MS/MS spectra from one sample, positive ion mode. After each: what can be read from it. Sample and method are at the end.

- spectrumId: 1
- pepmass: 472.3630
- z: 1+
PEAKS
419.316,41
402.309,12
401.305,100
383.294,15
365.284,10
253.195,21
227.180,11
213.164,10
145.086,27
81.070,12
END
Assigned ions: 419.316 C26H43O4+, 401.305 C26H41O3+, 145.086 C7H13O3+. Likely formula C26H46O6 ([M+NH4]+, ion C26H50NO6+). Eluted at 264 s.
Possible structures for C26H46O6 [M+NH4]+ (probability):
27-Norcholestanehexol, CC(CCC(O)C(O)CO)C1CCC2C3C(O)CC4CC(O)CCC4(C)C3CC(O)C12C 44%
something else 56%

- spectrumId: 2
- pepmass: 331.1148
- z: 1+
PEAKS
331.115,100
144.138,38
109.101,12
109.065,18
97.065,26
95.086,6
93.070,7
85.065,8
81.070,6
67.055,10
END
Ion formula probably C16H20NaO6+. A better scan would help confirm this. Eluted at 265 s.

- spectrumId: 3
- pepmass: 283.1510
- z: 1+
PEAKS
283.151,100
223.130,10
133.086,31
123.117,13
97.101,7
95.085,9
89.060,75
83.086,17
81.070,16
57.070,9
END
Neutral losses: C2H4O2 to 223.130. Fragment formulas: 89.060 C4H9O2+, 83.086 C6H11+, 81.070 C6H9+. Ion formula probably C13H24NaO5+. Eluted at 258 s.

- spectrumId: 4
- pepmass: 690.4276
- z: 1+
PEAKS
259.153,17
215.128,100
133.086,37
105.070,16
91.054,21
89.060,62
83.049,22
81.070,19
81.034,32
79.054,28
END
Small ions: 89.060 C4H9O2+, 81.034 C5H5O+, 79.054 C6H7+. Often a marker: 89.060 (polyethylene glycol unit); isomers are possible. Candidate ion formulas, none certain: C31H64NO15+ (score 0.26, explains 100%). Eluted at 250 s.

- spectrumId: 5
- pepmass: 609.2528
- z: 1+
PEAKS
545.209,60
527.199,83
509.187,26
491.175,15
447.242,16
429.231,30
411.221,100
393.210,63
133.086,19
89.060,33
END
Small ions: 89.060 C4H9O2+. Often a marker: 89.060 (polyethylene glycol unit); isomers are possible. Eluted at 253 s.

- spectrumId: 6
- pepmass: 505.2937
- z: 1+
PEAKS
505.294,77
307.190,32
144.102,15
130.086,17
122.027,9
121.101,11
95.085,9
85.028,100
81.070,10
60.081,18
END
Small ions: 130.086 C6H12NO2+, 85.028 C4H5O2+, 60.081 C3H10N+. Often a marker: 85.028 (the acylcarnitine marker); isomers are possible. Candidate ion formulas, none certain: C24H45N2O7S+ (score 0.21, explains 96%). Eluted at 256 s.

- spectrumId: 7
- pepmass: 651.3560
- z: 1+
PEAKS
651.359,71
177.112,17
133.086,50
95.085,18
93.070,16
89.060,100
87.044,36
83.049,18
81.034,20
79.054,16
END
Likely formula C29H56O14 ([M+Na]+, ion C29H56NaO14+). This ion alone may not settle the call. Eluted at 247 s.

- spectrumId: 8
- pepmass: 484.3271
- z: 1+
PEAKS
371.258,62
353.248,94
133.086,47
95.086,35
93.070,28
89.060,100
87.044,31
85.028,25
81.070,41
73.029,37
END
Peaks explained: 371.258 C24H35O3+, 353.248 C24H33O2+, 81.070 C6H9+, 73.029 C3H5O2+. Ion formula probably C26H46NO7+. Eluted at 261 s.

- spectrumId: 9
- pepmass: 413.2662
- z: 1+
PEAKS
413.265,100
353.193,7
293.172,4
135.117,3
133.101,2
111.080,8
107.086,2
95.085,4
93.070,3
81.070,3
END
Ion formula probably C24H38NaO4+. Eluted at 254 s.

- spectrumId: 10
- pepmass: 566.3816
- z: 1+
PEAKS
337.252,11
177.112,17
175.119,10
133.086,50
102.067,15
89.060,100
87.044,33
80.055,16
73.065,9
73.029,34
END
Tentatively Citrulline-CA, CC(CCC(=O)NC(CCCNC(N)=O)C(=O)O)C1CCC2C3C(O)CC4CC(O)CCC4(C)C3CC(O)C12C or a related isomer (C30H51N3O7, [M+H]+). A better scan would help confirm this. Eluted at 257 s.
Possible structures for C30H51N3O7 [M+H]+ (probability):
Citrulline-CA, CC(CCC(=O)NC(CCCNC(N)=O)C(=O)O)C1CCC2C3C(O)CC4CC(O)CCC4(C)C3CC(O)C12C 28%
CC(CCC(=O)NC(CCCNC(N)=O)C(=O)O)C1C(O)CC2C3C(O)CC4CC(O)CCC4(C)C3CCC21C (in silico) 4%
something else 68%

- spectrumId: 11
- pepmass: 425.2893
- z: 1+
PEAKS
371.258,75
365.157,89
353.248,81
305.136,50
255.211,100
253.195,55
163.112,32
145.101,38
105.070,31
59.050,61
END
Neutral losses: 3 H2O to 371.258. Small ions: 163.112 C11H15O+, 145.101 C11H13+, 59.050 C3H7O+. Eluted at 253 s.

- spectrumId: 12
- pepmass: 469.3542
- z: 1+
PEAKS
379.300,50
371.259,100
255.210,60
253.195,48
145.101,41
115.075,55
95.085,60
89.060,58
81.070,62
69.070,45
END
Likely formula C27H48O6 ([M+H]+, ion C27H49O6+). A better scan would help confirm this. Eluted at 251 s.

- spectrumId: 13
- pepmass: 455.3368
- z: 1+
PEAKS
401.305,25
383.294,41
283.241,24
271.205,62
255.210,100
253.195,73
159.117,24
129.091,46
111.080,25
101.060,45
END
Neutral losses: 3 H2O to 401.305. Small ions: 159.117 C12H15+, 111.080 C7H11O+, 101.060 C5H9O2+. Candidate ion formulas, none certain: C27H43N4O2+ (score 0.14, explains 96%). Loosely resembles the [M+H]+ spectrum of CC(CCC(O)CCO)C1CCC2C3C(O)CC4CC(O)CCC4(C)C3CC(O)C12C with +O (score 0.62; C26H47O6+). Eluted at 251 s.

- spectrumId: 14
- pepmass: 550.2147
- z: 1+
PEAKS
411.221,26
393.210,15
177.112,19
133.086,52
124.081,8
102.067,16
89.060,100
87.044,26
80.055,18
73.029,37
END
Small ions: 89.060 C4H9O2+, 87.044 C4H7O2+, 73.029 C3H5O2+. Often a marker: 89.060 (polyethylene glycol unit); isomers are possible. Candidate ion formulas, none certain: C23H36NO14+ (score 0.30, explains 85%). Eluted at 255 s.

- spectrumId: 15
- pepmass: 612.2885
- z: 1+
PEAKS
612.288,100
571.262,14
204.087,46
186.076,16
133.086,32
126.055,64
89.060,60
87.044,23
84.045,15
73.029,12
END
Small ions: 126.055 C6H8NO2+, 89.060 C4H9O2+, 87.044 C4H7O2+. Often a marker: 89.060 (polyethylene glycol unit); isomers are possible. Eluted at 257 s.

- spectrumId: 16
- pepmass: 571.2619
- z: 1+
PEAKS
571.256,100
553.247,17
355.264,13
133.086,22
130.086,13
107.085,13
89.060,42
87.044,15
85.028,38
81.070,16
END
Small ions: 89.060 C4H9O2+, 85.028 C4H5O2+, 81.070 C6H9+. Often a marker: 89.060 (polyethylene glycol unit); isomers are possible. Eluted at 260 s.

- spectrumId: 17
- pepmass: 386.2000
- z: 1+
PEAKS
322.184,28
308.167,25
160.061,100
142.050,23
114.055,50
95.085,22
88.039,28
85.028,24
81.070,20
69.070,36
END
Neutral losses: CH2O2 + H2O to 322.184. Fragments: 322.184 C18H28NO2S+, 308.167 C17H26NO2S+, 160.061 C6H10NO4+, 114.055 C5H8NO2+, 88.039 C3H6NO2+, 69.070 C5H9+. Ion formula probably C19H32NO5S+. Eluted at 266 s.

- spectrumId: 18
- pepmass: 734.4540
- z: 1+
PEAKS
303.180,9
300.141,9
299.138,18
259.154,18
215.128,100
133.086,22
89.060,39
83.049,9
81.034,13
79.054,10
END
Likely formula C33H64O16 ([M+NH4]+, ion C33H68NO16+). A better scan would help confirm this. Eluted at 252 s.

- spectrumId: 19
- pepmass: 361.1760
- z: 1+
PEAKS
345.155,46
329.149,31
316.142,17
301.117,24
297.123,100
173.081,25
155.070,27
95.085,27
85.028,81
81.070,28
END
Neutral losses: CH4O to 329.149. Ion formula probably C19H25N2O5+. A better scan would help confirm this. Eluted at 252 s.

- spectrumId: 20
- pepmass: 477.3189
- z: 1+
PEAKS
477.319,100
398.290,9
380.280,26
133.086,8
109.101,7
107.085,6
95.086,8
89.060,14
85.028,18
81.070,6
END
Small ions: 95.086 C7H11+, 89.060 C4H9O2+, 85.028 C4H5O2+. Often a marker: 89.060 (polyethylene glycol unit); isomers are possible. Eluted at 252 s.

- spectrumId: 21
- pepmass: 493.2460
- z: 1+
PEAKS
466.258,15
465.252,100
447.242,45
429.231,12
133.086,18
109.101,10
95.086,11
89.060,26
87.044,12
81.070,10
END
Neutral losses: CO to 465.252, CH2O2 to 447.242, CH2O2 + H2O to 429.231. Small ions: 95.086 C7H11+, 89.060 C4H9O2+, 87.044 C4H7O2+. Often a marker: 89.060 (polyethylene glycol unit); isomers are possible. Candidate ion formulas, none certain: C23H41O9S+ (score 0.20, explains 95%). Eluted at 263 s.

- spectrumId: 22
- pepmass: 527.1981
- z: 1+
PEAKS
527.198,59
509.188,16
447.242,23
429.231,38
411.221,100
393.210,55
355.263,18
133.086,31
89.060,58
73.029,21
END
Neutral losses: H2O to 509.188, SO3 to 447.242. Small ions: 89.060 C4H9O2+, 73.029 C3H5O2+. Often a marker: 89.060 (polyethylene glycol unit); isomers are possible. Eluted at 254 s.

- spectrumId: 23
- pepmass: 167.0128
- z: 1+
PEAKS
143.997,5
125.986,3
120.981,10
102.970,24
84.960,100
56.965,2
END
Reads as inorganic or metal-containing ion. Eluted at 261 s.

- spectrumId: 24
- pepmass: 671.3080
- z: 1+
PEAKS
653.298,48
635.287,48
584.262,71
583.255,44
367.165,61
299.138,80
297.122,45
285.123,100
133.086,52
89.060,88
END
Neutral losses: H2O to 653.298, 2 H2O to 635.287. Small ions: 89.060 C4H9O2+. Often a marker: 89.060 (polyethylene glycol unit); isomers are possible. Eluted at 253 s.

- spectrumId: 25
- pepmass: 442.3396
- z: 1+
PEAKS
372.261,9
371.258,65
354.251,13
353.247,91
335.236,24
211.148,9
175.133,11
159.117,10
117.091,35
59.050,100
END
Small ions: 159.117 C12H15+, 117.091 C6H13O2+, 59.050 C3H7O+. Eluted at 250 s.

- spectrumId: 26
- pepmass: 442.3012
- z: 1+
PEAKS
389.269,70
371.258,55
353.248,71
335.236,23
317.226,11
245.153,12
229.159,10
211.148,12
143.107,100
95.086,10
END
Peaks explained: 211.148 C16H19+, 143.107 C8H15O2+, 95.086 C7H11+. [M+NH4]+ of C20H40O9; best candidate, uncertain: CCCCCC(=O)OCCOCCOCCOCCOCCOCCOCCO. Much of the strong signal is not assigned to this ion. Eluted at 263 s.

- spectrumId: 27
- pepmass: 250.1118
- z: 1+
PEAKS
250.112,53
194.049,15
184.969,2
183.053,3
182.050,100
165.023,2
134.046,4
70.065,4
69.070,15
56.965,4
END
Neutral losses: C4H8 to 194.049, C5H8 to 182.050. Fragments: 194.049 C7H8N5S+, 182.050 C6H8N5S+, 69.070 C5H9+. [M+H]+ of C11H15N5S; best candidate, uncertain: N-(3-methylbut-2-enyl)-2-methylsulfanyl-7H-purin-6-amine, CSc1nc(NCC=C(C)C)c2[nH]cnc2n1. Eluted at 255 s.
Possible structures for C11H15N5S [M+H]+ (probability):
N-(3-methylbut-2-enyl)-2-methylsulfanyl-7H-purin-6-amine, CSc1nc(NCC=C(C)C)c2[nH]cnc2n1 61%
something else 39%

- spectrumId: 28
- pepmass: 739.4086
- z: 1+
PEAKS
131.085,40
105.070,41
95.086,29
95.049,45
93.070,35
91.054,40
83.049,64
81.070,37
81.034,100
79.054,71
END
Likely formula C33H64O16 ([M+Na]+, ion C33H64NaO16+). This ion alone may not settle the call. Eluted at 252 s.

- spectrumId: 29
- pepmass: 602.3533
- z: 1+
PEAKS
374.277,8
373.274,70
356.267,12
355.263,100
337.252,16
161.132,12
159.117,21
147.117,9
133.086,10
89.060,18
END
Assigned ions: 373.274 C24H37O3+, 161.132 C12H17+, 159.117 C12H15+, 89.060 C4H9O2+. The ion is C30H52NO11+. Eluted at 259 s.

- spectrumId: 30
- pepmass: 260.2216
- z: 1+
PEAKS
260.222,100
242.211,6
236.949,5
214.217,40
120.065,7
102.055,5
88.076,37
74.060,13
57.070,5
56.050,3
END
Neutral losses: H2O to 242.211, CH2O2 to 214.217. Assigned ions: 214.217 C13H28NO+, 120.065 C4H10NO3+, 88.076 C4H10NO+, 74.060 C3H8NO+. Likely formula C14H29NO3 ([M+H]+, ion C14H30NO3+). Eluted at 259 s.
Possible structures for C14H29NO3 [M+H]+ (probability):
CCCCCCCCCCN(CCO)CC(=O)O (in silico) 7%
CCCCCCCCCCNC(C(=O)O)C(C)O 4%
something else 89%

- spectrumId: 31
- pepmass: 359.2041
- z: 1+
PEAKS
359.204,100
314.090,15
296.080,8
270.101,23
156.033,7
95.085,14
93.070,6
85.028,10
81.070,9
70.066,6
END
Small ions: 95.085 C7H11+, 85.028 C4H5O2+, 81.070 C6H9+. Eluted at 255 s.

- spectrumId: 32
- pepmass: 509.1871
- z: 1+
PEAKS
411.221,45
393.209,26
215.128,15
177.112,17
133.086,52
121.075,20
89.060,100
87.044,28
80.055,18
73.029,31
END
Small ions: 89.060 C4H9O2+, 87.044 C4H7O2+, 73.029 C3H5O2+. Often a marker: 89.060 (polyethylene glycol unit); isomers are possible. Eluted at 262 s.

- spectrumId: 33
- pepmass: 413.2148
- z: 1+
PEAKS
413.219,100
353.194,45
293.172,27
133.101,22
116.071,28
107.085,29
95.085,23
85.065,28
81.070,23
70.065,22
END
Neutral losses: C2H4O2 to 353.194. Small ions: 116.071 C5H10NO2+, 107.085 C8H11+, 85.065 C5H9O+. Eluted at 249 s.

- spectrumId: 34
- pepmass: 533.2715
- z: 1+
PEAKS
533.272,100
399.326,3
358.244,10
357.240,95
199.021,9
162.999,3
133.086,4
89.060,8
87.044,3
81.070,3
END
Neutral losses: C6H8O6 to 357.240. Fragments: 357.240 C21H34NaO3+, 199.021 C6H8NaO6+. Likely formula C27H42O9 ([M+Na]+, ion C27H42NaO9+). Eluted at 259 s.
Possible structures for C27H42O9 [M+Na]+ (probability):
17alpha-hydroxypregnanolone glucuronide, CC(=O)C1(O)CCC2C3CCC4CC(OC5OC(C(=O)O)C(O)C(O)C5O)CCC4(C)C3CCC21C 8%
CC12CCC(O)CC1CCC1C2CCC2(C)C(C(=O)COC3OC(C(=O)O)C(O)C(O)C3O)CCC12 6%
something else 86%

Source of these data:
Species: Homo sapiens
MS platform: Q Exactive
Study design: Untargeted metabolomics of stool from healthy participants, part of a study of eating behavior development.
Clinical group: healthy
Extract: ethanol-water (9:1)
Material: stool
Method: C18 RP-UHPLC, Q Exactive, positive mode
Study: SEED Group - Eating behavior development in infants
Tags: Metabolomics
